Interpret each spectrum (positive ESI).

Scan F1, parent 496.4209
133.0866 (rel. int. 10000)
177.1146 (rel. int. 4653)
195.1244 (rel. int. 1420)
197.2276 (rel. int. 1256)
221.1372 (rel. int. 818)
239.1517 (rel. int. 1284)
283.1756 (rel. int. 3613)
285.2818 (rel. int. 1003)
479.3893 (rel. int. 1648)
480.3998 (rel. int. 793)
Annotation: The ion is C26H58NO7+. A better scan would help confirm this. (p = 0.92). RT 567 s.
Annotated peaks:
  195.1244: C8H19O5+
  197.2276: C14H29+
  283.1756: C12H27O7+
  479.3893: C26H55O7+

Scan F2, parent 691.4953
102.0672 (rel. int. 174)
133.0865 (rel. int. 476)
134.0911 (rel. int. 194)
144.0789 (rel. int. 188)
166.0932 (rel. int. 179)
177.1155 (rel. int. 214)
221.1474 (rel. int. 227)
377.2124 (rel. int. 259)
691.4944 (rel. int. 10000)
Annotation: Ion formula probably C35H72NaO11+. This ion alone may not settle the call. RT 582 s.

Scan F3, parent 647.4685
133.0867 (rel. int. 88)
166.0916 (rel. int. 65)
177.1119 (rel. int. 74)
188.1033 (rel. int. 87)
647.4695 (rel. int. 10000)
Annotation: C33H68NaO10+; most likely C33H68O10 as [M+Na]+. No structure assigned. This ion alone may not settle the call. (p = 0.86). RT 585 s.

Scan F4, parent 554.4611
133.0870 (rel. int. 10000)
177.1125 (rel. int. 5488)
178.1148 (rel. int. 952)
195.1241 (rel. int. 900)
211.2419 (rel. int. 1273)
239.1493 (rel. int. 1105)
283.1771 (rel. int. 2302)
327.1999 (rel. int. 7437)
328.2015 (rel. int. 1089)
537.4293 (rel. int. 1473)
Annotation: [M+NH4]+ of C29H60O8; a weak lead is CCCCCCCCCCCCCCCOCCOCCOCCOCCOCCOCCOCCO or something close to it. (p = 0.53). RT 590 s.
Ranked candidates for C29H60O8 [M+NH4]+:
  0.53 CCCCCCCCCCCCCCCOCCOCCOCCOCCOCCOCCOCCO
  0.47 not listed
Annotated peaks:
  195.1241: C8H19O5+
  211.2419: C15H31+
  239.1493: C10H23O6+
  283.1771: C12H27O7+
  327.1999: C14H31O8+

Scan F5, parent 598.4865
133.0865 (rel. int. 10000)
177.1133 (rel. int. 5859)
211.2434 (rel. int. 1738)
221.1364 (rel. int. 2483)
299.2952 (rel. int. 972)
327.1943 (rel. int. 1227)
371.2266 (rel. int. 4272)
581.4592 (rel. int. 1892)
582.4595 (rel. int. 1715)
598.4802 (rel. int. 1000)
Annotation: [M+NH4]+ of C31H64O9; a weak lead is CCCCCCCCCCCCCCCOCCOCCOCCOCCOCCOCCOCCOCCO or something close to it. (p = 0.51). RT 590 s.
Ranked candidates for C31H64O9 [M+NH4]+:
  0.41 CCCCCCCCCCCCCCCOCCOCCOCCOCCOCCOCCOCCOCCO
  0.59 not listed
Annotated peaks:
  211.2434: C15H31+
  299.2952: C19H39O2+
  371.2266: C16H35O9+
  581.4592: C31H65O9+
  582.4595: C30H64NO9+

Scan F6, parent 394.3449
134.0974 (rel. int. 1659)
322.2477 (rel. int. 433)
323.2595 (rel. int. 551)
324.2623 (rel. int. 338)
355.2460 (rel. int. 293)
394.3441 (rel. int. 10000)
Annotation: [M+H]+ of C28H43N; best candidate, uncertain: DODPA, CC(C)(C)CC(C)(C)c1ccc(Nc2ccc(C(C)(C)CC(C)(C)C)cc2)cc1. (p = 0.70). RT 714 s.
Ranked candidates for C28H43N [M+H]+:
  0.70 DODPA, CC(C)(C)CC(C)(C)c1ccc(Nc2ccc(C(C)(C)CC(C)(C)C)cc2)cc1
  0.12 CCCCCC(C)(C)c1ccc(Nc2ccc(C(C)(C)CCCCC)cc2)cc1
  0.04 CCC(C)(C)C(C)(C)c1ccc(Nc2ccc(C(C)(C)C(C)(C)CC)cc2)cc1
  0.14 not listed
Annotated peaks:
  134.0974: C9H12N+
  394.3441: C28H44N+ precursor

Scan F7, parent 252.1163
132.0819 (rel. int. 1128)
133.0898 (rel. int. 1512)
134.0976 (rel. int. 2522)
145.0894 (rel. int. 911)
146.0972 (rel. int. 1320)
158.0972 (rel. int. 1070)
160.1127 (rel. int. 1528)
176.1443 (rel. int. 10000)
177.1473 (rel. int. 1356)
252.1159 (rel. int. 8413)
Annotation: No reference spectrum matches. Formula candidates: C12H18N3OS+, score 0.34. RT 851 s.

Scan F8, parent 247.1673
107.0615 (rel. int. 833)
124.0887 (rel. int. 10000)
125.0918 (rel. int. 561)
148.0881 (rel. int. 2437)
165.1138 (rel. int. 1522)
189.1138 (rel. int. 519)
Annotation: Ion formula probably C12H19N6+. (p = 0.74). RT 853 s.
Annotated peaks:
  107.0615: C6H7N2+
  124.0887: C6H10N3+
  148.0881: C8H10N3+
  165.1138: C8H13N4+
  189.1138: C10H13N4+

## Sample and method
Species named by the depositors: Homo sapiens
Acquired on: maXis
Sample: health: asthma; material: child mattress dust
Project: Mattress Dust
